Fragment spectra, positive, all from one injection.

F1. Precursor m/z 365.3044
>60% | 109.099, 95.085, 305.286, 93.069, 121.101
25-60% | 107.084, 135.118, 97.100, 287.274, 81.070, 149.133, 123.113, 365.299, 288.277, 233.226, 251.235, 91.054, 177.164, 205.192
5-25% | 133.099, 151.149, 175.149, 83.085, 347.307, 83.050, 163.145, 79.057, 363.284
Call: The ion is C23H41O3+. Eluted at 384 s.

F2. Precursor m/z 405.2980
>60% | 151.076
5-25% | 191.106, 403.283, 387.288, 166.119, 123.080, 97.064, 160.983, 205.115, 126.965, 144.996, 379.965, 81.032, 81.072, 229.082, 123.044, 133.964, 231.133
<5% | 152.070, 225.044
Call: Ion formula probably C25H41O4+. Eluted at 355 s.
Ranked candidates for C25H40O4 [M+H]+: 11'-Carboxy-gamma-chromanol, Cc1c(O)cc2c(c1C)OC(C)(CCCC(C)CCCC(C)CCC(=O)O)CC2 (0.30); something else (0.70)
Fragment ions: 81.032 = C5H5O+; 97.064 = C6H9O+; 123.044 = C7H7O2+; 123.080 = C8H11O+; 151.076 = C9H11O2+; 191.106 = C12H15O2+; 387.288 = C25H39O3+

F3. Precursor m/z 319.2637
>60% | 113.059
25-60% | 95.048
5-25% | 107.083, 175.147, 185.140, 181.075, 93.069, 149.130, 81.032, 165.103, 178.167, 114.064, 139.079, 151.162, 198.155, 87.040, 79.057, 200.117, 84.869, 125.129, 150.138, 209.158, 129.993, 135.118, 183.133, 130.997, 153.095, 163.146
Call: Ion formula probably C21H35O2+. Eluted at 376 s.
Ranked candidates for C21H34O2 [M+H]+: 3alpha-hydroxy-5alpha-pregnan-20-one, CC(=O)C1CCC2C3CCC4CC(O)CCC4(C)C3CCC12C (0.34); [4-(4-propylcyclohexyl)cyclohexyl] hexa-2,4-dienoate, CC=CC=CC(=O)OC1CCC(C2CCC(CCC)CC2)CC1 (0.08); CC(=O)OC1CCC2C3CCC4CCCCC4(C)C3CCC12C (0.07); something else (0.51)
Fragment ions: 93.069 = C7H9+; 95.048 = C6H7O+; 113.059 = C6H9O2+; 175.147 = C13H19+

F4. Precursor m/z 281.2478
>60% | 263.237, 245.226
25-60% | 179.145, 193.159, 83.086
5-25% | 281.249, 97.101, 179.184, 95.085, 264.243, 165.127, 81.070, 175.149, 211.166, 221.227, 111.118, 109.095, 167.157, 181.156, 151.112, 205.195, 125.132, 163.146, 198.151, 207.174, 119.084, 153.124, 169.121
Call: Probably FA 18:2, C18H32O2, as [M+H]+. Eluted at 386 s.
Fragment ions: 81.070 = C6H9+; 95.085 = C7H11+; 97.101 = C7H13+; 119.084 = C9H11+; 125.132 = C9H17+; 151.112 = C10H15O+; 165.127 = C11H17O+; 169.121 = C10H17O2+; 193.159 = C13H21O+; 205.195 = C15H25+; 207.174 = C14H23O+; 221.227 = C16H29+; 245.226 = C18H29+; 263.237 = C18H31O+; 281.249 = C18H33O2+ precursor

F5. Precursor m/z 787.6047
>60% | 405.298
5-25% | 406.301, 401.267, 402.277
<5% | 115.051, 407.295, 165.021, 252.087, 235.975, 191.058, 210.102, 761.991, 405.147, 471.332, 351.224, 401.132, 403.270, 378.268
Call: Likely formula C23H42O4 ([2M+Na]+, ion C46H84NaO8+). Class: Fatty Acyls. This ion alone may not settle the call. Eluted at 385 s.
Fragment ions: 402.277 = C25H38O4+•

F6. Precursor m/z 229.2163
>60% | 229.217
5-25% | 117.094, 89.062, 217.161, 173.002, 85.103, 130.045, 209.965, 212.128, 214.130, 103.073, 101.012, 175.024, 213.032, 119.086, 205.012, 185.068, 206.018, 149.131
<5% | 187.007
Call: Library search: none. No confident formula. Eluted at 360 s.

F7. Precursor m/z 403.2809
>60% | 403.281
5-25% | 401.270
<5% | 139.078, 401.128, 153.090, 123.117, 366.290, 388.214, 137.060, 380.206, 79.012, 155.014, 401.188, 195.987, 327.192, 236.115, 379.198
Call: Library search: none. No confident formula. Low-mass fragments fit 137.060 C8H9O2+, 123.117 C9H15+. Eluted at 369 s.

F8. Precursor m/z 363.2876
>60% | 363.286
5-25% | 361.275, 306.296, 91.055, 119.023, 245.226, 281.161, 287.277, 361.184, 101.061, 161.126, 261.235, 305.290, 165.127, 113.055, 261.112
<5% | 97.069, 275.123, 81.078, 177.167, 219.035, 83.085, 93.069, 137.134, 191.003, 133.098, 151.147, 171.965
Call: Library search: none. No confident formula. Low-mass fragments fit 151.147 C11H19+, 93.069 C7H9+, 91.055 C7H7+, 83.085 C6H11+. Commonly read as 91.055 (benzyl or tropylium), though other structures fit. Eluted at 382 s.

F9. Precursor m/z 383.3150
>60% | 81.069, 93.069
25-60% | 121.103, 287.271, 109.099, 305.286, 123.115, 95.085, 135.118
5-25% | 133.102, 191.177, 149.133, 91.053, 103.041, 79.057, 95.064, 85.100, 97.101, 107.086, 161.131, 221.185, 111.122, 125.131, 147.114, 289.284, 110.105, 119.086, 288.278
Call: The ion is C23H43O4+. A better scan would help confirm this. Eluted at 385 s.

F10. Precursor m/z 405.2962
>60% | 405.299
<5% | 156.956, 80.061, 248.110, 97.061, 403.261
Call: The ion is C23H42NaO4+. This ion alone may not settle the call. Eluted at 385 s.

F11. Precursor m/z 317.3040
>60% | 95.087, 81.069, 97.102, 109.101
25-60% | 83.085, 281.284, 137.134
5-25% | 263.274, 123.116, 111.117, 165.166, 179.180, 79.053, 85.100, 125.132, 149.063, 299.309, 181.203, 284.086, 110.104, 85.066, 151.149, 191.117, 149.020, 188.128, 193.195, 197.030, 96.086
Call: Likely formula C19H40O3 ([M+H]+, ion C19H41O3+). Class: Fatty Acyls. Eluted at 361 s.
Fragment ions: 79.053 = C6H7+; 81.069 = C6H9+; 83.085 = C6H11+; 85.100 = C6H13+; 109.101 = C8H13+; 111.117 = C8H15+; 123.116 = C9H15+; 125.132 = C9H17+; 263.274 = C19H35+; 281.284 = C19H37O+

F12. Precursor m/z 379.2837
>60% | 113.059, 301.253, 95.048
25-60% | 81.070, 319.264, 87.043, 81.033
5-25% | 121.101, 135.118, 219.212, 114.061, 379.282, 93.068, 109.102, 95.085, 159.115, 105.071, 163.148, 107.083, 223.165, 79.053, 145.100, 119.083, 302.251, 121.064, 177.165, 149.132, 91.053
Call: Tentatively Persenone A, CCCCCC=CCC=CCCCCCC=CC(=O)CC(O)COC(C)=O or a related isomer (C23H38O4, [M+H]+). Eluted at 376 s.
Ranked candidates for C23H38O4 [M+H]+: Persenone A, CCCCCC=CCC=CCCCCCC=CC(=O)CC(O)COC(C)=O (0.51); something else (0.49)
Fragment ions: 81.033 = C5H5O+; 81.070 = C6H9+; 87.043 = C4H7O2+; 91.053 = C7H7+; 95.048 = C6H7O+; 95.085 = C7H11+; 113.059 = C6H9O2+; 121.064 = C8H9O+; 121.101 = C9H13+; 145.100 = C11H13+; 149.132 = C11H17+; 159.115 = C12H15+; 163.148 = C12H19+; 219.212 = C16H27+; 301.253 = C21H33O+; 319.264 = C21H35O2+; 379.282 = C23H39O4+ precursor

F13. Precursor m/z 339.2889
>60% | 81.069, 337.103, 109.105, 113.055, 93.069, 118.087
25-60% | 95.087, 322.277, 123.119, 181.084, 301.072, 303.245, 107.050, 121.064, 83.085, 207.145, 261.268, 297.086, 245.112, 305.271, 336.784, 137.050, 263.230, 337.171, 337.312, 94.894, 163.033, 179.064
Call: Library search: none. No confident formula. Low-mass fragments fit 118.087 C5H12NO2+, 107.050 C7H7O+, 93.069 C7H9+, 83.085 C6H11+, 81.069 C6H9+. Eluted at 363 s.

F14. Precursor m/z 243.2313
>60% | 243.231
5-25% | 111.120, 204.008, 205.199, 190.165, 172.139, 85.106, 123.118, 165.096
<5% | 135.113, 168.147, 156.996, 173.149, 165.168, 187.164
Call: Ion formula probably C15H31O2+. A better scan would help confirm this. Eluted at 379 s.

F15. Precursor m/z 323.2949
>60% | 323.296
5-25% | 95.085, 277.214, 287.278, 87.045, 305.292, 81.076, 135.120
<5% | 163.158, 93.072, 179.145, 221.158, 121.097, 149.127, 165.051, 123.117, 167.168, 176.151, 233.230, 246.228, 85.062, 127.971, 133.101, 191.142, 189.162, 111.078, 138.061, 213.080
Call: Ion formula probably C21H39O2+. Eluted at 380 s.

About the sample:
Source: Homo sapiens
Acquired on: maXis
Clinical group: healthy
Method: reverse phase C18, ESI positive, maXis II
Material: feces
Extract: methanol-water (1:1)
Project: twin study
MassIVE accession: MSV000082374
